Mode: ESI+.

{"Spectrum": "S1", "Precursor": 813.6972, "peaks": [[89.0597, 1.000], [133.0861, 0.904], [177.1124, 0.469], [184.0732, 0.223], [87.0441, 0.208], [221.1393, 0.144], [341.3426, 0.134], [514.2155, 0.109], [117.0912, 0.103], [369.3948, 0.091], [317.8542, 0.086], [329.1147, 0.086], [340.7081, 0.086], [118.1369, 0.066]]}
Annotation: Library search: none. No formula scored well. Low-mass fragments fit 117.0912 C6H13O2+, 89.0597 C4H9O2+, 87.0441 C4H7O2+. Commonly read as 89.0597 (polyethylene glycol unit), though other structures fit. tR 9.7 min. Energy setting: 35.

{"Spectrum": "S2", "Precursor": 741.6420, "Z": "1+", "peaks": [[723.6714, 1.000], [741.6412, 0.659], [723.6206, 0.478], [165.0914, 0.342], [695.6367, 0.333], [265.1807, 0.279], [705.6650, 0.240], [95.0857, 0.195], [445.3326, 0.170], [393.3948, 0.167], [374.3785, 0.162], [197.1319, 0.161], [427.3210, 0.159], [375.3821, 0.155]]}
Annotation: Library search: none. No formula scored well. Neutral losses: HCl to 705.6650, CH2O2 to 695.6367. Low-mass fragments fit 165.0914 C10H13O2+, 95.0857 C7H11+. tR 9.7 min. Energy setting: 35.

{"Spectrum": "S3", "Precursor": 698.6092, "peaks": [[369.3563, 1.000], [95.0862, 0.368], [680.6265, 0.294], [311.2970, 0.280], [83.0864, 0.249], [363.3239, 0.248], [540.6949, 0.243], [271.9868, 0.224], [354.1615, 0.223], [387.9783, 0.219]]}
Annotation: Best ion formula, uncertain: C45H80NO4+. This scan alone may not settle the call. Some main peaks are unassigned, so the spectrum may be mixed. tR 9.7 min. Energy setting: 35.

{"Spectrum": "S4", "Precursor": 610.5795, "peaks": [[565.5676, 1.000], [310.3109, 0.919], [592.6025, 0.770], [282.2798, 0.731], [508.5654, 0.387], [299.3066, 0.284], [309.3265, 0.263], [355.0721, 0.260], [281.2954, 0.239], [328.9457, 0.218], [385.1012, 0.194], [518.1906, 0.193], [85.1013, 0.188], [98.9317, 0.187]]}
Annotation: Best ion formula, uncertain: C38H76NO4+. This scan alone may not settle the call. Some main peaks are unassigned, so the spectrum may be mixed. tR 9.7 min. Energy setting: 35.

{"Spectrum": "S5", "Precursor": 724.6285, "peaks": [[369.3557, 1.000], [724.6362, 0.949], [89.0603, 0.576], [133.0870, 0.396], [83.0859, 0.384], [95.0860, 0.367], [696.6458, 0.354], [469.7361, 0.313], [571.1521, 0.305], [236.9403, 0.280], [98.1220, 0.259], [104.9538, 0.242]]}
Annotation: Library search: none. No formula scored well. Low-mass fragments fit 95.0860 C7H11+, 89.0603 C4H9O2+, 83.0859 C6H11+. Commonly read as 89.0603 (polyethylene glycol unit), though other structures fit. tR 9.7 min. Energy setting: 35.

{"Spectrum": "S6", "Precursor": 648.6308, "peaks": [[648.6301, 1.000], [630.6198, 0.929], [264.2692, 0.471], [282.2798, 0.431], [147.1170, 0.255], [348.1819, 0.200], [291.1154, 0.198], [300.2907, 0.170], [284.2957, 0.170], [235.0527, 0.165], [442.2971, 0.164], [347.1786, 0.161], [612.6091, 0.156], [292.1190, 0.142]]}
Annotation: Ion C42H82NO3+, likely [M+H]+ of C42H81NO3; structure open. Likely class: Sphingolipids. The spectrum may be mixed. tR 9.7 min. Energy setting: 35.

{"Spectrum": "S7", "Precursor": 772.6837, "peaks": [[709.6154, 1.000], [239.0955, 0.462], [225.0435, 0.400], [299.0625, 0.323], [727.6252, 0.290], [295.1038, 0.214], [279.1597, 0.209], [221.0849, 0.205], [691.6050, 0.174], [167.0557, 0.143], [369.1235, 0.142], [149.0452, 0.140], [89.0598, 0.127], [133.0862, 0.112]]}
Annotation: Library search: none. No formula scored well. Low-mass fragments fit 89.0598 C4H9O2+. The spectrum may be mixed. tR 9.7 min. Energy setting: 35.

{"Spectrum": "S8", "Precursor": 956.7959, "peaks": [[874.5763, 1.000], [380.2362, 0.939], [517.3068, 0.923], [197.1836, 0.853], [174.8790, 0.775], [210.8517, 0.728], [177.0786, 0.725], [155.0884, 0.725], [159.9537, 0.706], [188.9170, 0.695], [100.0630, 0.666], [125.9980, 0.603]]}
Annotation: Best ion formula, uncertain: C59H106NO8+. This scan alone may not settle the call. Some main peaks are unassigned, so the spectrum may be mixed. tR 9.7 min. Energy setting: 35.

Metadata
Organism or sample type: Homo sapiens
Acquired on: Obitrap ID-X Tribrid
Run details: decomposition stage: Skeletonised; method: reversed-phase C18, positive ESI, lipidomics; clinical group: deceased body donor; time: 219 days post-mortem; material: tibial bone
Study: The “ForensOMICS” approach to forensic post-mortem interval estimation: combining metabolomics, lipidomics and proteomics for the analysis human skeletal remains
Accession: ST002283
